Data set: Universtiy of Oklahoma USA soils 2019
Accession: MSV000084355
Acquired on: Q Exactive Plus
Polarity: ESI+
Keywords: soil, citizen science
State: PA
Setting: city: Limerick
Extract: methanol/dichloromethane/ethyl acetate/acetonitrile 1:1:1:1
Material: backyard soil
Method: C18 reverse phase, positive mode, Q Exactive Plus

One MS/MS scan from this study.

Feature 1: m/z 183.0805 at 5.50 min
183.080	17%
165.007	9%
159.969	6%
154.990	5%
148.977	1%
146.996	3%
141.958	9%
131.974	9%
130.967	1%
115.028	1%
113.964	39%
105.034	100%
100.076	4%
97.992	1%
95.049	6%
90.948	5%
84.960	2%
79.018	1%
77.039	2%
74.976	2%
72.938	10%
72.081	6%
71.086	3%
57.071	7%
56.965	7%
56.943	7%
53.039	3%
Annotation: Likely Benzophenone, O=C(c1ccccc1)c1ccccc1 (C13H10O, [M+H]+). Class: Benzene and substituted derivatives. Confidence 0.79.
Candidates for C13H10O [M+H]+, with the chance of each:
- Benzophenone, O=C(c1ccccc1)c1ccccc1 0.79
- 1-phenylhepta-3,5-diyn-1-one, CC#CC#CCC(=O)c1ccccc1 0.03
- OC1(c2ccccc2)c2cccc1c2 (in silico) 0.03
- something else 0.15
Annotated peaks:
- 183.080 C13H11O+ precursor
- 105.034 C7H5O+ benzoyl
- 95.049 C6H7O+
